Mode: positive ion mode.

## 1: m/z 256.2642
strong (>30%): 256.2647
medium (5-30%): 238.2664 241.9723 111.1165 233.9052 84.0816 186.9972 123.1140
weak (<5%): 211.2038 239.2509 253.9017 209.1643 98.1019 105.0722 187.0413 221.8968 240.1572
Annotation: Tentative composition C16H34NO+. This scan alone may not settle the call. Elutes at 7.7 min.

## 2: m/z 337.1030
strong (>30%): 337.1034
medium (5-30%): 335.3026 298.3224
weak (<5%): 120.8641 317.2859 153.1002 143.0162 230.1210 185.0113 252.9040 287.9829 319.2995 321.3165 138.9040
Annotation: Tentative composition C18H18NaO5+. Another ion of the same compound would help confirm this. Elutes at 7.8 min.

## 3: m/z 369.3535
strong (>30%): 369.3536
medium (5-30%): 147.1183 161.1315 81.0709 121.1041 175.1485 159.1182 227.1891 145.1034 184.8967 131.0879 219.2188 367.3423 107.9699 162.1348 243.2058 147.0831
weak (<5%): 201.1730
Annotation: Ion formula C27H45+; adduct and structure open. This scan alone may not settle the call. Elutes at 7.8 min.

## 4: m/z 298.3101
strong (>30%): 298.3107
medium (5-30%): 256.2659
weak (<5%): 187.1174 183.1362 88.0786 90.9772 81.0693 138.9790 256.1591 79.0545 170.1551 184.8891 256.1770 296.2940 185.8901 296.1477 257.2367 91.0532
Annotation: C19H40NO+; most likely C19H39NO as [M+H]+. No structure assigned. Elutes at 7.8 min.

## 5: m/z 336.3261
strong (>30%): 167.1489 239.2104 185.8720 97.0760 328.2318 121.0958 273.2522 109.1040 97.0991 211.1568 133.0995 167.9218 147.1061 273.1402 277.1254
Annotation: Tentative composition C22H42NO+. This scan alone may not settle the call. Some main peaks are unassigned, so the spectrum may be mixed. Elutes at 7.9 min.

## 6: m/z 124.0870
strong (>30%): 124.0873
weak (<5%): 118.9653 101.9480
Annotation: Tentative composition C6H10N3+. This scan alone may not settle the call. Elutes at 7.9 min.

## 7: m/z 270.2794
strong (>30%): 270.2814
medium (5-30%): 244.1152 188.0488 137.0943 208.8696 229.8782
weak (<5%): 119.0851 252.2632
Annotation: Tentative composition C17H36NO+. This scan alone may not settle the call. Elutes at 7.9 min.

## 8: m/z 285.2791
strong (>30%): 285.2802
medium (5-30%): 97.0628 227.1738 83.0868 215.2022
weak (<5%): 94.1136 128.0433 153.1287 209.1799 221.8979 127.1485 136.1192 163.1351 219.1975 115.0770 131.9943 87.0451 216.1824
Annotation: Tentative composition C18H37O2+. Elutes at 8.1 min.

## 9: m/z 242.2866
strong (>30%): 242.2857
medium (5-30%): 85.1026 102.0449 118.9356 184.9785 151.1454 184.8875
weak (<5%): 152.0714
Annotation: Tentative composition C16H36N+. This scan alone may not settle the call. Elutes at 8.1 min.

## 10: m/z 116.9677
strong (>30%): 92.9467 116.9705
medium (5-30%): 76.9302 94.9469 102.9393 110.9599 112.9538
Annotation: Likely inorganic or metal-containing ion. Elutes at 8.2 min.

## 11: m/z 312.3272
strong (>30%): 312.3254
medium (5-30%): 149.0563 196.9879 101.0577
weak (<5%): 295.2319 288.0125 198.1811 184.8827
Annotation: Tentative composition C20H42NO+. This scan alone may not settle the call. Elutes at 8.2 min.

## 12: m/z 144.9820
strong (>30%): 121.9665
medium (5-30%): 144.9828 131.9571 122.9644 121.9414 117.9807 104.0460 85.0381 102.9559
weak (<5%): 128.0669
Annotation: Likely inorganic or metal-containing ion. Elutes at 8.2 min.

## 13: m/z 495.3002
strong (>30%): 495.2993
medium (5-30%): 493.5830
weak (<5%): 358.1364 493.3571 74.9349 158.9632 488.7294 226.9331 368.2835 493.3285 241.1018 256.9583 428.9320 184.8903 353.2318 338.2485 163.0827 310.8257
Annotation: Ion formula C29H45NaO3P+; adduct and structure open. Another ion of the same compound would help confirm this. Elutes at 8.2 min.

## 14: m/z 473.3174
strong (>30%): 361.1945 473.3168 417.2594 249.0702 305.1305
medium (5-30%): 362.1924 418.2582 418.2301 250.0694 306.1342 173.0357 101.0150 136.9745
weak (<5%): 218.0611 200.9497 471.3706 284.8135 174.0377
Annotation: Tentative composition C29H46O3P+. This scan alone may not settle the call. Elutes at 8.2 min.

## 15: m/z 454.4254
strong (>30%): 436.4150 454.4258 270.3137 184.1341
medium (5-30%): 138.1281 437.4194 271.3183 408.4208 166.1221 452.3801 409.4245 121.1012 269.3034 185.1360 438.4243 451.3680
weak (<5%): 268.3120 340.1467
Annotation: Tentatively 10-(octadecylamino)-10-oxodecanoic acid, CCCCCCCCCCCCCCCCCCNC(=O)CCCCCCCCC(=O)O or a related isomer (C28H55NO3, [M+H]+). Likely class: Fatty Acyls. Elutes at 8.2 min.
Possible structures for C28H55NO3 [M+H]+ (probability): 10-(octadecylamino)-10-oxodecanoic acid, CCCCCCCCCCCCCCCCCCNC(=O)CCCCCCCCC(=O)O (0.64) | other (0.36)
Assigned peaks: 454.4258 C28H56NO3+ (precursor) | 436.4150 C28H54NO2+ (H2O lost) | 408.4208 C27H54NO+ (CH2O2 lost) | 270.3137 C18H40N+ | 184.1341 C10H18NO2+ | 166.1221 C10H16NO+ | 138.1281 C9H16N+ | 121.1012 C9H13+

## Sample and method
Sample origin: Homo sapiens
Mass spectrometer: impact
Study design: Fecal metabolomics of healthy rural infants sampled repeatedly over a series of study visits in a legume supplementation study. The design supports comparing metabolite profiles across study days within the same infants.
Run details: method: C18 reverse phase, ESI positive, Maxis Impact HD; extract: ethanol-water (9:1); clinical group: healthy; time: day 18; material: feces
Title: Malawi Legume Study
